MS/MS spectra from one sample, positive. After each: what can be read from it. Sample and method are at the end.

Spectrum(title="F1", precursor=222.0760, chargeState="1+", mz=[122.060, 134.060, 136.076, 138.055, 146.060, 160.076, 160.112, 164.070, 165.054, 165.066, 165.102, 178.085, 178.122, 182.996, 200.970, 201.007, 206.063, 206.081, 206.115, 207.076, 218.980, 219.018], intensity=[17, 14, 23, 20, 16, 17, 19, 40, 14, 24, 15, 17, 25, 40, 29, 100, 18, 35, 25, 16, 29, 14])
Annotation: Neutral losses: C3H2O3 to 136.076. Ion formula C11H12NO4+; adduct and structure open. This scan alone may not settle the call. Some main peaks are unassigned, so the spectrum may be mixed. tR 439 s.

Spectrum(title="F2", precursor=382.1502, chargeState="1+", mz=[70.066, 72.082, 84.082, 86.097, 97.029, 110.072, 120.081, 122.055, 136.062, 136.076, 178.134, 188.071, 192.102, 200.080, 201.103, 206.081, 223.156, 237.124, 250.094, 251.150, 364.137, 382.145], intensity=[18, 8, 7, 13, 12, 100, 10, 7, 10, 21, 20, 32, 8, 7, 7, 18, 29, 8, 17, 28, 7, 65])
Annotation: Small ions: 136.076 C8H10NO+, 110.072 C5H8N3+, 70.066 C4H8N+. Formula candidates: C15H21KN9O+, score 0.30. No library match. tR 456 s.

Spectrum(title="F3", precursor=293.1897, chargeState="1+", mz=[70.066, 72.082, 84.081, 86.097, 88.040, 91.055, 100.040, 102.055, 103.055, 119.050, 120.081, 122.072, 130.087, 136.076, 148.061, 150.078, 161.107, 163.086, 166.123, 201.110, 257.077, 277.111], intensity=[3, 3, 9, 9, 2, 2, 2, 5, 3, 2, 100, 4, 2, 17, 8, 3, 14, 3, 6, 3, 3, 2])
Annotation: Small ions: 86.097 C5H12N+, 84.081 C5H10N+. No confident formula. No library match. tR 459 s.

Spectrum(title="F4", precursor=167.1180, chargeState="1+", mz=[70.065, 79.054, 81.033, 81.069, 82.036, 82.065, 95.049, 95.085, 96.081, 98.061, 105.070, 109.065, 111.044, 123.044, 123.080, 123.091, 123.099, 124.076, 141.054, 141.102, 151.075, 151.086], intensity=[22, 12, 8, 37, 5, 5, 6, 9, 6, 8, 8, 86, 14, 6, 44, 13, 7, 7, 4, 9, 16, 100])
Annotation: Likely formula C9H14N2O ([M+H]+, ion C9H15N2O+). Estimated probability 0.73. tR 470 s.

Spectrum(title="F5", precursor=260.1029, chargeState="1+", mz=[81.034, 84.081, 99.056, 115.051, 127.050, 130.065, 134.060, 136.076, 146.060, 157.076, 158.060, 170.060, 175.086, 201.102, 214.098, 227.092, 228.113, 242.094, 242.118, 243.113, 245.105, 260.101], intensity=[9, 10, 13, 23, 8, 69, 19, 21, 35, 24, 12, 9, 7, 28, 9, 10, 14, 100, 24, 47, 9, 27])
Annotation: Neutral losses: H2O to 242.094. Likely formula C13H13N3O3 ([M+H]+, ion C13H14N3O3+). Estimated probability 0.93. tR 472 s.
Ranked candidates for C13H13N3O3 [M+H]+: O=C1NCC(=O)N2C1CC1(O)c3ccccc3NC21 (in silico), p=13%; not listed, p=87%

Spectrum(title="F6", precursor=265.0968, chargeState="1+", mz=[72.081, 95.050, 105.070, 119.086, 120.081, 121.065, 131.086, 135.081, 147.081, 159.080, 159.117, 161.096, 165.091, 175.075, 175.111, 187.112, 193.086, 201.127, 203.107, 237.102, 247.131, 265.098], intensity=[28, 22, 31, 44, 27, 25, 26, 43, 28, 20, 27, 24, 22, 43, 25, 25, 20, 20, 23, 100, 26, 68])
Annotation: Neutral losses: CO to 237.102. Ion formula probably C16H13N2O2+. Possibly formed in the source. tR 475 s.

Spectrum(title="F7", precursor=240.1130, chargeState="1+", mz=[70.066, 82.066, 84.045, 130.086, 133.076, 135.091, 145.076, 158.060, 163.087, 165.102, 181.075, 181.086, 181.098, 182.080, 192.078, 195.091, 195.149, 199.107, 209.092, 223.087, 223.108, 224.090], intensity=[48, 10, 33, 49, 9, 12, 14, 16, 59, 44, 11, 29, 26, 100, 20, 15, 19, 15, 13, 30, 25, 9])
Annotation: Neutral losses: NH3 to 223.087, CH3NO to 195.091. Ion formula probably C14H14N3O+. Another ion of the same compound would help confirm this. Some main peaks are unassigned, so the spectrum may be mixed. tR 477 s.

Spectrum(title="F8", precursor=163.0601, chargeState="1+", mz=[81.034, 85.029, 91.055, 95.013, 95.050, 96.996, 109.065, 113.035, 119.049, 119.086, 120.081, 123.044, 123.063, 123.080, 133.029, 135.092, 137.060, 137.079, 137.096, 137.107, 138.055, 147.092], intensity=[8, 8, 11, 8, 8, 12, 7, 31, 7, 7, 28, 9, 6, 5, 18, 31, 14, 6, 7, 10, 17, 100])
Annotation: Small ions: 109.065 C7H9O+, 95.050 C6H7O+, 85.029 C4H5O2+. No confident formula. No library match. tR 489 s.

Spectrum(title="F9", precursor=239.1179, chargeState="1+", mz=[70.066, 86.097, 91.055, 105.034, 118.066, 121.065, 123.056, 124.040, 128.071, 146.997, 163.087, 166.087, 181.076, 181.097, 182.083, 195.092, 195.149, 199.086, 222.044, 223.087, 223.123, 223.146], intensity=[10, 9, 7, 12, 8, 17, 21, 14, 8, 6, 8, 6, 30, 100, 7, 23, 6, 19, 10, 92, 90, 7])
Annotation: Likely calcium adduct ion: CaC9H19N4O+. Estimated probability 0.61. tR 490 s.

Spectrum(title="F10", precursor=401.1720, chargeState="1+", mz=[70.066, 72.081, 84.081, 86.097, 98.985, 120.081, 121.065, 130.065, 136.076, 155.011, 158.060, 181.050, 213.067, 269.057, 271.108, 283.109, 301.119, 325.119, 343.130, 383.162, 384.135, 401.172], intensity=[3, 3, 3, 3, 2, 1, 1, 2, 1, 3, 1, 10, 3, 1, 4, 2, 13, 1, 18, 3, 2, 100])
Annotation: Neutral losses: H2O to 383.162. Likely formula C16H30N2O6S ([M+Na]+, ion C16H30N2NaO6S+). Estimated probability 0.71. tR 504 s.

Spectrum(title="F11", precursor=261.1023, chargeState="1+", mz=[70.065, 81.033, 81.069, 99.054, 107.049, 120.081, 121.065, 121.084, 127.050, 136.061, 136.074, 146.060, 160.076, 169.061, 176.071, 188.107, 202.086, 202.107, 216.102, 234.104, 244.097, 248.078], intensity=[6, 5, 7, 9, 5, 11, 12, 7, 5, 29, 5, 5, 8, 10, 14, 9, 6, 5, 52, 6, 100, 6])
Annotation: Small ions: 169.061 C7H9N2O3+, 121.065 C8H9O+, 120.081 C8H10N+. No confident formula. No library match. tR 506 s.

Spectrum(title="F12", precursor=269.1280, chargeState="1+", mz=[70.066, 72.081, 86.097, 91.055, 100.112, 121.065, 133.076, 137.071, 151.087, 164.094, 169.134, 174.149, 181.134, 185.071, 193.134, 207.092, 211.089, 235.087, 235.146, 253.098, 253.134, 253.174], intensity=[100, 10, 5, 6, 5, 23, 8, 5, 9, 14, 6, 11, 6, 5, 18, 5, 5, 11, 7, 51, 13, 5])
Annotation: Ion formula probably C16H17N2O2+. The call may need more than this one scan. Estimated probability 0.60. tR 512 s.

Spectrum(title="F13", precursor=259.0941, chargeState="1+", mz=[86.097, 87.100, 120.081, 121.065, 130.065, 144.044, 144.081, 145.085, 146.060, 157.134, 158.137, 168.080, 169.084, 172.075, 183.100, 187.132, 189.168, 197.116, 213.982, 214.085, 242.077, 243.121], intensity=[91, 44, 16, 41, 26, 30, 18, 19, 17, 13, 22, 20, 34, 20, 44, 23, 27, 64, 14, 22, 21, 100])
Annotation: Small ions: 130.065 C9H8N+, 121.065 C8H9O+, 86.097 C5H12N+. No confident formula. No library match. tR 514 s.

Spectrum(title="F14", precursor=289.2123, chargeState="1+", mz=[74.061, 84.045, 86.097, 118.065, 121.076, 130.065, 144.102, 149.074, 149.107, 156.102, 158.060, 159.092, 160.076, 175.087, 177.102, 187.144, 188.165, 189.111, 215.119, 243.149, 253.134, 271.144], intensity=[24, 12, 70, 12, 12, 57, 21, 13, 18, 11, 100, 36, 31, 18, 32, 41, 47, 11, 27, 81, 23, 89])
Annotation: Small ions: 144.102 C7H14NO2+, 86.097 C5H12N+, 74.061 C3H8NO+. No confident formula. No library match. tR 516 s.

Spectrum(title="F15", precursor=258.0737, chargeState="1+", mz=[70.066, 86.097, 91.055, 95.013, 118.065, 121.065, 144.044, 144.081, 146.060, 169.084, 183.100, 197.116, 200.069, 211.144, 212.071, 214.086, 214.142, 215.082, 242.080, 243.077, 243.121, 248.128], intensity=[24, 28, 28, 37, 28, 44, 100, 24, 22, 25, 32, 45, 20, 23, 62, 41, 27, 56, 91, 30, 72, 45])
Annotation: Ion formula probably C12H13NNaO4+. Another ion of the same compound would help confirm this. tR 518 s.

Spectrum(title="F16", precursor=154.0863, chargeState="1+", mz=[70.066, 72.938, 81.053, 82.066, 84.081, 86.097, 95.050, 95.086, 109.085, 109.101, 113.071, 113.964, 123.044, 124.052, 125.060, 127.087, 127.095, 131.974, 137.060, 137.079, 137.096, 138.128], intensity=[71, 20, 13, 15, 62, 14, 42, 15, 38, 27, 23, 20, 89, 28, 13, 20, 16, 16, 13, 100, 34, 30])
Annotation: Neutral losses: NH3 to 137.060, CH5N to 123.044. Likely formula C8H11NO2 ([M+H]+, ion C8H12NO2+). Estimated probability 0.81. tR 518 s.

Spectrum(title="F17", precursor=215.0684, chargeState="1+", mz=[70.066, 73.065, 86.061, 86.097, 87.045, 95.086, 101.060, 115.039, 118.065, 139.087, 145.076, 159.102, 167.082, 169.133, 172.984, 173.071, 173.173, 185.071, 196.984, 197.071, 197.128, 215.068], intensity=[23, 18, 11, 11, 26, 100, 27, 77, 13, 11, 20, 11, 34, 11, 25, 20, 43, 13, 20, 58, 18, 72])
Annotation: Small ions: 115.039 C5H7O3+, 101.060 C5H9O2+, 95.086 C7H11+. No confident formula. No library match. tR 519 s.

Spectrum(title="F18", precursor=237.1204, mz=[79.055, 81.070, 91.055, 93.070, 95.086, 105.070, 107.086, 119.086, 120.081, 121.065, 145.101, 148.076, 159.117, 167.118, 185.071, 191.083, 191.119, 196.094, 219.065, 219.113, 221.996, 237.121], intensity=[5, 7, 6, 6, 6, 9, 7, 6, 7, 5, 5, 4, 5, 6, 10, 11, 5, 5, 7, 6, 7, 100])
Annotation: Ion formula probably C10H18N2NaO3+. Another ion of the same compound would help confirm this. Estimated probability 0.82. tR 527 s.

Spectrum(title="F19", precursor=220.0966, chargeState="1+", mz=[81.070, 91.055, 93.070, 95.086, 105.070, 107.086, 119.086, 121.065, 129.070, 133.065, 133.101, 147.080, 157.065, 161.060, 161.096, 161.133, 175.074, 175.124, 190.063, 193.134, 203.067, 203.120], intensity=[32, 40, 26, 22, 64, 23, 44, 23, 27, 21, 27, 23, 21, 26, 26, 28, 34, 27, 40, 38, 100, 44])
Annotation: Neutral losses: CH3NO to 175.074, C5H7NO3 to 91.055. Ion formula probably C12H14NO3+. Estimated probability 0.65. tR 536 s.

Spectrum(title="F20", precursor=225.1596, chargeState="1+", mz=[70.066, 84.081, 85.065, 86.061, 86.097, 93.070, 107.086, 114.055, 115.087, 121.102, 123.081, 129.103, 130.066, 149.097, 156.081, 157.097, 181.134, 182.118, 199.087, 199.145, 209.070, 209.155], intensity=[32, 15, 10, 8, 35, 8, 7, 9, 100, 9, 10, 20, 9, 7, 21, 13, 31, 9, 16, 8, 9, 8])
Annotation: Neutral losses: C5H8 to 157.097. Ion formula probably C12H21N2O2+. Another ion of the same compound would help confirm this. Estimated probability 0.71. tR 544 s.

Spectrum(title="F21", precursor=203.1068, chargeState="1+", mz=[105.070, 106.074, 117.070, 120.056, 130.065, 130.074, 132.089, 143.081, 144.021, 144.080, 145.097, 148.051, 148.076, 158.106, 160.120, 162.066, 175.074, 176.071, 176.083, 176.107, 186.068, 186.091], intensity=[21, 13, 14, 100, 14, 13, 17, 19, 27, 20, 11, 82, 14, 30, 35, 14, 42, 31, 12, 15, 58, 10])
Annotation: Ion formula probably C13H15O2+. The call may need more than this one scan. tR 546 s.

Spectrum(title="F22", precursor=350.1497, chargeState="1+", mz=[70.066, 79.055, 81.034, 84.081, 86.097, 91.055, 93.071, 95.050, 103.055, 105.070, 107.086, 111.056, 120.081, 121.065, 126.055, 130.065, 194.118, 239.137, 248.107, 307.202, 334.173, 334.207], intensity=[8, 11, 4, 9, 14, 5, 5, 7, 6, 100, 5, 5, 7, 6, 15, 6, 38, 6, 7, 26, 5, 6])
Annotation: Small ions: 126.055 C6H8NO2+, 105.070 C8H9+, 86.097 C5H12N+. No confident formula. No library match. tR 550 s.

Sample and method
MS platform: Q Exactive
Run type: medium control
Extract: methanol
Medium: MYM
Data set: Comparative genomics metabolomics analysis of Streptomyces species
